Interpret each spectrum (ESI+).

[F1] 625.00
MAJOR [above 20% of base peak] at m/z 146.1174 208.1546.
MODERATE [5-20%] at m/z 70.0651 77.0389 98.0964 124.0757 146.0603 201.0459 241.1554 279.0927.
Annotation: Reads as inorganic or metal-containing ion. A better scan would help confirm this. RT 1.0 min.

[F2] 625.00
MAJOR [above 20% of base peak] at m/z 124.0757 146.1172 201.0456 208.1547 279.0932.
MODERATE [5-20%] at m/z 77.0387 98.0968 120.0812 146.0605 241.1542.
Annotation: Reads as inorganic or metal-containing ion. A better scan would help confirm this. RT 1.0 min.

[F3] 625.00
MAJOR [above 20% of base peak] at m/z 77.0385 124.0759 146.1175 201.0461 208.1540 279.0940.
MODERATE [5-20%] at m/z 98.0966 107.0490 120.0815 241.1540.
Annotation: Reads as inorganic or metal-containing ion. A better scan would help confirm this. RT 1.0 min.

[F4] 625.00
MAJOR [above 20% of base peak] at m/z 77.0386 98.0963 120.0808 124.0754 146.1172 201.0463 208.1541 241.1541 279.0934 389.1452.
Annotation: Reads as inorganic or metal-containing ion. A better scan would help confirm this. RT 1.1 min.

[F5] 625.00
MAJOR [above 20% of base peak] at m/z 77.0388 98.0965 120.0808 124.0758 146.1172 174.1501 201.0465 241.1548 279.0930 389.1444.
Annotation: Reads as inorganic or metal-containing ion. A better scan would help confirm this. RT 1.1 min.

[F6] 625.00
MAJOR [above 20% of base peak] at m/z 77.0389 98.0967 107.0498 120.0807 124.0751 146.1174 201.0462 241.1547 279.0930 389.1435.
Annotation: Reads as inorganic or metal-containing ion. A better scan would help confirm this. RT 1.1 min.

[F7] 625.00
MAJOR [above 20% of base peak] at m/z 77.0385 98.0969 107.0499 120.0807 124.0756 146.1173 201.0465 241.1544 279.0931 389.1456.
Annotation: Reads as inorganic or metal-containing ion. A better scan would help confirm this. RT 1.1 min.

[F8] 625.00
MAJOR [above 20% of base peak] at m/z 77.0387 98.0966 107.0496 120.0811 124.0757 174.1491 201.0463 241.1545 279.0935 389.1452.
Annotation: Reads as inorganic or metal-containing ion. A better scan would help confirm this. RT 1.1 min.

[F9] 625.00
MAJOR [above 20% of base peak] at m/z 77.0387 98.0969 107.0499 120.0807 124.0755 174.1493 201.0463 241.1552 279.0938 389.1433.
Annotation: Reads as inorganic or metal-containing ion. A better scan would help confirm this. RT 1.1 min.

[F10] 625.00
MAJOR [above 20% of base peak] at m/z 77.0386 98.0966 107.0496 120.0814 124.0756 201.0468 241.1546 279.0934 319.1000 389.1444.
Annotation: Reads as inorganic or metal-containing ion. A better scan would help confirm this. RT 1.1 min.

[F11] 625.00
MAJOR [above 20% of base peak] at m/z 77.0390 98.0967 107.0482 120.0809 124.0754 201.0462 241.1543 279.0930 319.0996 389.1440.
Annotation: Reads as inorganic or metal-containing ion. A better scan would help confirm this. RT 1.1 min.

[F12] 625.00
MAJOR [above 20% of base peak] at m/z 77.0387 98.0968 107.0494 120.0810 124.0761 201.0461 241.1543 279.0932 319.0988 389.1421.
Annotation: Reads as inorganic or metal-containing ion. A better scan would help confirm this. RT 1.1 min.

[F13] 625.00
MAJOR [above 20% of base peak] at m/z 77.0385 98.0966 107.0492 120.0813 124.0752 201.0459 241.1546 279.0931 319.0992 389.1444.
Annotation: Reads as inorganic or metal-containing ion. A better scan would help confirm this. RT 1.1 min.

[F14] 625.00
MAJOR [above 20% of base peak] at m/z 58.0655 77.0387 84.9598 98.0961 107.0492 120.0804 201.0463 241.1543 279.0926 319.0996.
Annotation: Reads as inorganic or metal-containing ion. A better scan would help confirm this. RT 1.1 min.

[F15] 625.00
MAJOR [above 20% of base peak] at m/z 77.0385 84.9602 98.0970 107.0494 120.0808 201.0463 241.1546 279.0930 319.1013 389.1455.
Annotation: Reads as inorganic or metal-containing ion. A better scan would help confirm this. RT 1.1 min.

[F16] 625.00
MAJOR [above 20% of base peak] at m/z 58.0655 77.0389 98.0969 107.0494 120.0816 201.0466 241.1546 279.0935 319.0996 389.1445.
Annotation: Reads as inorganic or metal-containing ion. A better scan would help confirm this. RT 1.1 min.

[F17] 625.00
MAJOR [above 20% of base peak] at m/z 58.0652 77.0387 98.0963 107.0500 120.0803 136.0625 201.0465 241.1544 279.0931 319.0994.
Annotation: Reads as inorganic or metal-containing ion. A better scan would help confirm this. RT 1.1 min.

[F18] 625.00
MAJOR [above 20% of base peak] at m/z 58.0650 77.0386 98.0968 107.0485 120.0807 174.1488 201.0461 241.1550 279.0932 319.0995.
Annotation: Reads as inorganic or metal-containing ion. A better scan would help confirm this. RT 1.1 min.

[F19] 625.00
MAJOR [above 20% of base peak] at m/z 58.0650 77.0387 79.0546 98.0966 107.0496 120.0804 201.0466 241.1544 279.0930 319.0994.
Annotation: Reads as inorganic or metal-containing ion. A better scan would help confirm this. RT 1.1 min.

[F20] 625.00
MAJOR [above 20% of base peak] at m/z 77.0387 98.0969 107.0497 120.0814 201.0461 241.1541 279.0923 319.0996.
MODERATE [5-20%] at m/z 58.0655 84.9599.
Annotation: Reads as inorganic or metal-containing ion. A better scan would help confirm this. RT 1.1 min.

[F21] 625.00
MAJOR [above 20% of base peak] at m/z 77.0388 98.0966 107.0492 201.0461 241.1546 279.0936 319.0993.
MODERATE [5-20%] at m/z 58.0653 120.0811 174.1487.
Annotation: Reads as inorganic or metal-containing ion. A better scan would help confirm this. RT 1.1 min.

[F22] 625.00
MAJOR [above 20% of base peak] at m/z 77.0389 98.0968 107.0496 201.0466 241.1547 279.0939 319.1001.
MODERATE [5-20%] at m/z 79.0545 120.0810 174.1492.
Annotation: Reads as inorganic or metal-containing ion. A better scan would help confirm this. RT 1.1 min.

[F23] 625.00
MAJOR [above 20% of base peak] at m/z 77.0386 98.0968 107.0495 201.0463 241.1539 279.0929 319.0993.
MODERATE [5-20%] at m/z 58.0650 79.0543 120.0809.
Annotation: Reads as inorganic or metal-containing ion. A better scan would help confirm this. RT 1.1 min.

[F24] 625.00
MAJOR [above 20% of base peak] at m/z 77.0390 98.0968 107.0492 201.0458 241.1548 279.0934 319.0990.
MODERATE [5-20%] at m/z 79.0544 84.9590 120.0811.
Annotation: Reads as inorganic or metal-containing ion. A better scan would help confirm this. RT 1.1 min.

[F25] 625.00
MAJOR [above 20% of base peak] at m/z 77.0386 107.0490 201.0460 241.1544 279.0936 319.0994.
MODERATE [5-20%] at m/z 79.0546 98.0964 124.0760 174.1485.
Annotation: Reads as inorganic or metal-containing ion. A better scan would help confirm this. RT 1.1 min.

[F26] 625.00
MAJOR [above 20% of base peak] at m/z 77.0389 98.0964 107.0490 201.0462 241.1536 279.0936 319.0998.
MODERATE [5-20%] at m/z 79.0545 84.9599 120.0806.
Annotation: Reads as inorganic or metal-containing ion. A better scan would help confirm this. RT 1.1 min.

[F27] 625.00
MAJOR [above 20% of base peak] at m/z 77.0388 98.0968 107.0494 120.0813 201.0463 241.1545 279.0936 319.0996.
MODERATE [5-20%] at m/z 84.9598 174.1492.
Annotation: Reads as inorganic or metal-containing ion. A better scan would help confirm this. RT 1.1 min.

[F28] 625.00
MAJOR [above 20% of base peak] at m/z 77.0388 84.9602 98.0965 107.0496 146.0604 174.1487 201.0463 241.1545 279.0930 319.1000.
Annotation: Reads as inorganic or metal-containing ion. A better scan would help confirm this. RT 1.2 min.

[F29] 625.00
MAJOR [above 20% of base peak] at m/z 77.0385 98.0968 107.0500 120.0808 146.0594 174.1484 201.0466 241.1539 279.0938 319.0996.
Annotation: Reads as inorganic or metal-containing ion. A better scan would help confirm this. RT 1.2 min.

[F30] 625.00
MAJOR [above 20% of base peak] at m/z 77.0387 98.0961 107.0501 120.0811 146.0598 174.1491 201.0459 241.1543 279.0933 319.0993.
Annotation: Reads as inorganic or metal-containing ion. A better scan would help confirm this. RT 1.2 min.

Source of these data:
Source given for the study: cover crops
Material: root exudate
Method: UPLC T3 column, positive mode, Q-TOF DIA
Setting: hydroponic
Data set: CoverCrop RootExudates LCMS/MS DIA
Accession: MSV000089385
